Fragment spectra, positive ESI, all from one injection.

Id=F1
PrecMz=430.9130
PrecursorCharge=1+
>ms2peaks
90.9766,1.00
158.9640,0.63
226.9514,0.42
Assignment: Probably not a sample metabolite as such: salt cluster ion, C6H6O12Na7+. Estimated probability 0.84. Elutes at 5.8 min.

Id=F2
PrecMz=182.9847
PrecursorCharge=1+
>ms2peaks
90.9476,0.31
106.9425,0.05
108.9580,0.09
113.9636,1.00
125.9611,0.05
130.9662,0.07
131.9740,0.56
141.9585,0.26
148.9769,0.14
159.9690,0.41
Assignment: Probably not a sample metabolite as such: iron adduct ion, FeC5H7N2O2+. Estimated probability 0.91. Elutes at 5.9 min.

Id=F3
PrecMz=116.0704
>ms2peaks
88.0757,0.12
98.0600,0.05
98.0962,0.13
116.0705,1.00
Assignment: Likely formula C5H9NO2 ([M+H]+, ion C5H10NO2+). Estimated probability 0.89. Elutes at 5.9 min.
Chance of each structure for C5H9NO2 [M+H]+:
3-hydroxy-1,3-dimethylazetidin-2-one, CN1CC(C)(O)C1=O, p=12%
5,5-dimethyl-1,3-oxazolidin-4-one, CC1(C)OCNC1=O, p=4%
other, p=84%
Peak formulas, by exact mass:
88.0757 C4H10NO+
98.0600 C5H8NO+
116.0705 C5H10NO2+ (precursor)

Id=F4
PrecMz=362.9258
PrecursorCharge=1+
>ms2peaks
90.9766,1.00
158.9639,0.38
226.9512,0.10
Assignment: Probably not a sample metabolite as such: salt cluster ion, C5H5O10Na6+. Estimated probability 0.94. Elutes at 5.9 min.

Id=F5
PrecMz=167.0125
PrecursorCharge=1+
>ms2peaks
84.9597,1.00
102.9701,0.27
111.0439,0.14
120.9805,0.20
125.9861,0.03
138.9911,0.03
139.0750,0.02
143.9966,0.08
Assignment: Reads as inorganic or metal-containing ion. Estimated probability 0.80. Elutes at 5.9 min.

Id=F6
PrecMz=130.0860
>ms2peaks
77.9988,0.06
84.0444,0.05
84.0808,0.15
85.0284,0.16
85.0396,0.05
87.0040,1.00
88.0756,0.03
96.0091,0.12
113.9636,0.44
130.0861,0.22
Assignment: Likely formula C6H11NO2 ([M+H]+, ion C6H12NO2+). Much of the strong signal is not assigned to this ion. Elutes at 5.9 min.

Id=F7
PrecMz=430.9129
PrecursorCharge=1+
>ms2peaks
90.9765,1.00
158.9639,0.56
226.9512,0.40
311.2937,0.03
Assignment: Probably not a sample metabolite as such: salt cluster ion, C6H6O12Na7+. Estimated probability 0.84. Elutes at 5.9 min.

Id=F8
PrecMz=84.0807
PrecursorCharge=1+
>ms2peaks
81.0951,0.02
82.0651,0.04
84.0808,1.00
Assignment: Ion formula C5H10N+; adduct and structure open. May be an in-source fragment. Elutes at 6.0 min.

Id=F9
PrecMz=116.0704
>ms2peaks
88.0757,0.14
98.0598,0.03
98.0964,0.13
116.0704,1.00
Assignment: Likely formula C5H9NO2 ([M+H]+, ion C5H10NO2+). Estimated probability 0.89. Elutes at 6.0 min.
Chance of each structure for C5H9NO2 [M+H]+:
N-[(E)-2-hydroxybut-2-enyl]formamide, CC=C(O)CNC=O, p=7%
N-Formylmorpholine, O=CN1CCOCC1, p=4%
other, p=89%
Peak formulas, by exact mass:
88.0757 C4H10NO+
98.0598 C5H8NO+
116.0704 C5H10NO2+ (precursor)

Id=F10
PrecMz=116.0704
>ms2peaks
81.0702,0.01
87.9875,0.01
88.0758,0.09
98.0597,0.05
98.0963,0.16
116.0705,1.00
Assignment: Likely formula C5H9NO2 ([M+H]+, ion C5H10NO2+). Elutes at 6.2 min.

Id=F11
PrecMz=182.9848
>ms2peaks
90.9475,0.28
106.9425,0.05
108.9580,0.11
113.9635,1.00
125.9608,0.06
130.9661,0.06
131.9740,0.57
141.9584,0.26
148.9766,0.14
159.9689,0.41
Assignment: Probably not a sample metabolite as such: iron adduct ion, FeC5H7N2O2+. Estimated probability 0.91. Elutes at 6.2 min.

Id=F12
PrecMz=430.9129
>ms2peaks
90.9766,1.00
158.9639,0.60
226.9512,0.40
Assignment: Probably not a sample metabolite as such: salt cluster ion, C6H6O12Na7+. Estimated probability 0.84. Elutes at 6.2 min.

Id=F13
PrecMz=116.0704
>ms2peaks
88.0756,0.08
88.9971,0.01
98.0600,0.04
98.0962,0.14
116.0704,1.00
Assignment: Likely formula C5H9NO2 ([M+H]+, ion C5H10NO2+). Elutes at 6.3 min.

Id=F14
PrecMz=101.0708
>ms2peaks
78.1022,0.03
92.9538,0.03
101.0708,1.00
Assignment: Tentative composition C4H9N2O+. This scan alone may not settle the call. Elutes at 6.3 min.

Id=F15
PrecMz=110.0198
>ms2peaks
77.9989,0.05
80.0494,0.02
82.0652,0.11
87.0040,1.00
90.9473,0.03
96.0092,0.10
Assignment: Probably not a sample metabolite as such: magnesium adduct ion, MgC2H4N3O+. This scan alone may not settle the call. Estimated probability 0.90. Elutes at 6.3 min.

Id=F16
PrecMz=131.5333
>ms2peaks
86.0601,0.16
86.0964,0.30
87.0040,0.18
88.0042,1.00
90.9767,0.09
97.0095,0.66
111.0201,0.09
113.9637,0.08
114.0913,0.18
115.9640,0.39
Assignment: Not annotated. Elutes at 6.3 min.

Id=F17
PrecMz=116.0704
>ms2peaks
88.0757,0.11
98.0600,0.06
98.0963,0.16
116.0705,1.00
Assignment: Likely formula C5H9NO2 ([M+H]+, ion C5H10NO2+). Estimated probability 0.89. Elutes at 6.4 min.
Chance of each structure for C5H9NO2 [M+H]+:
3-hydroxypiperidin-2-one, O=C1NCCCC1O, p=12%
3-hydroxy-1,3-dimethylazetidin-2-one, CN1CC(C)(O)C1=O, p=7%
other, p=81%
Peak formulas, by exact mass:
88.0757 C4H10NO+
98.0600 C5H8NO+
116.0705 C5H10NO2+ (precursor)

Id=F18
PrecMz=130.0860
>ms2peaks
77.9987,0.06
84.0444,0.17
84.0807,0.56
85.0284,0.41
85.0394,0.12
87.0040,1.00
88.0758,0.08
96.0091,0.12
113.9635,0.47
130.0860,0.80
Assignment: Ion formula C6H12NO2+; adduct and structure open. Elutes at 6.4 min.

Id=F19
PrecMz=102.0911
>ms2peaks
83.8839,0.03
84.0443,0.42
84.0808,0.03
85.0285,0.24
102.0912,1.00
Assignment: Tentative composition C5H12NO+. Elutes at 6.4 min.

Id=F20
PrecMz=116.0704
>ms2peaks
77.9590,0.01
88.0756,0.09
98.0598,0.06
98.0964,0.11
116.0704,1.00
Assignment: Likely formula C5H9NO2 ([M+H]+, ion C5H10NO2+). Estimated probability 0.89. Elutes at 6.5 min.
Chance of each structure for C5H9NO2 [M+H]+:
5,5-dimethyl-1,3-oxazolidin-4-one, CC1(C)OCNC1=O, p=12%
3-hydroxypiperidin-2-one, O=C1NCCCC1O, p=9%
3-Hydroxy-1-methylpyrrolidin-2-one, CN1CCC(O)C1=O, p=5%
other, p=74%
Peak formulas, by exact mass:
88.0756 C4H10NO+
98.0598 C5H8NO+
116.0704 C5H10NO2+ (precursor)

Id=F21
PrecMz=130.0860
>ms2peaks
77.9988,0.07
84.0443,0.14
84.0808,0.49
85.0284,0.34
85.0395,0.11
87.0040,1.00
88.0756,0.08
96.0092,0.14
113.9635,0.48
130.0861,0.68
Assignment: Ion formula C6H12NO2+; adduct and structure open. Elutes at 6.5 min.

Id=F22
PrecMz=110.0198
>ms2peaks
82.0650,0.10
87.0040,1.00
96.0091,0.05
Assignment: Probably not a sample metabolite as such: magnesium adduct ion, MgC2H4N3O+. This scan alone may not settle the call. Estimated probability 0.90. Elutes at 6.5 min.

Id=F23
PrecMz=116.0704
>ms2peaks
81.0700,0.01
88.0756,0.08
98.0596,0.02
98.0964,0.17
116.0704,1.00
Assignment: Tentative composition C5H10NO2+. Elutes at 6.6 min.

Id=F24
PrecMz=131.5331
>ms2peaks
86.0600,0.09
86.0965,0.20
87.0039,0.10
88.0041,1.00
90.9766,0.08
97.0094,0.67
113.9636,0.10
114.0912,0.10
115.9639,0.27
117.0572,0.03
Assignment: Unknown. Elutes at 6.6 min.

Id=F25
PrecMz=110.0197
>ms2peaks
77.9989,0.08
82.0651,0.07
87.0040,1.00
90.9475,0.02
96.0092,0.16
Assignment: Probably not a sample metabolite as such: magnesium adduct ion, MgC2H4N3O+. Estimated probability 0.92. Elutes at 6.6 min.

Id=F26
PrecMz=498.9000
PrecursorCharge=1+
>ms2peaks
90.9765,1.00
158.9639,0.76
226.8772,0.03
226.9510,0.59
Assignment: Probably not a sample metabolite as such: salt cluster ion, C7H3O10F6Na6+. Estimated probability 0.96. Elutes at 6.7 min.

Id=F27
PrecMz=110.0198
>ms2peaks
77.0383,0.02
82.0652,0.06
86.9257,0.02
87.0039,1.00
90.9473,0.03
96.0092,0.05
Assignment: Probably not a sample metabolite as such: magnesium adduct ion, MgC2H4N3O+. This scan alone may not settle the call. Estimated probability 0.90. Elutes at 6.8 min.

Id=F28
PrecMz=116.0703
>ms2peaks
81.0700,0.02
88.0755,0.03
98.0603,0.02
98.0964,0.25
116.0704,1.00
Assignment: Tentative composition C5H10NO2+. Elutes at 6.8 min.

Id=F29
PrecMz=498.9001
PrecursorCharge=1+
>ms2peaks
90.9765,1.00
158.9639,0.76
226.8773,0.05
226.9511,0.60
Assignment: Probably not a sample metabolite as such: salt cluster ion, C7H3O10F6Na6+. Estimated probability 0.96. Elutes at 6.9 min.

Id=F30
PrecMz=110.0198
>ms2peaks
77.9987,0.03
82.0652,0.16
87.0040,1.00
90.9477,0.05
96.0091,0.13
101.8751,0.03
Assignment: Probably not a sample metabolite as such: magnesium adduct ion, MgC2H4N3O+. This scan alone may not settle the call. Estimated probability 0.90. Elutes at 6.9 min.

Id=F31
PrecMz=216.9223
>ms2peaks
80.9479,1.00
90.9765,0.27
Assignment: Probably not a sample metabolite as such: salt cluster ion, C2H2O4ClNa4+. This scan alone may not settle the call. Estimated probability 0.95. Elutes at 7.1 min.

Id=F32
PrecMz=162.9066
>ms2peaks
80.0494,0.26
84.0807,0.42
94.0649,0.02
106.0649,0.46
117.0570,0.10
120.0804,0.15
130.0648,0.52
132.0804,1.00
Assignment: Unknown. Elutes at 7.2 min.

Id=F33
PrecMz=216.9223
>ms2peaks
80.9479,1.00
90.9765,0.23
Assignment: Reads as inorganic or metal-containing ion. Estimated probability 0.65. Elutes at 7.2 min.

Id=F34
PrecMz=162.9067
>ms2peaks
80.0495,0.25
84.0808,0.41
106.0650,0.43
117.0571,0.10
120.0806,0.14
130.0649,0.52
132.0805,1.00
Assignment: No confident match or formula. Elutes at 7.3 min.

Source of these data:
Acquired on: Q Exactive
This injection: material: tobacco stain extract; method: C18 reverse phase, ESI positive, Q Exactive; run type: standard; extract: methanol-water (1:1)
Study: phase2 1000 teeth
MassIVE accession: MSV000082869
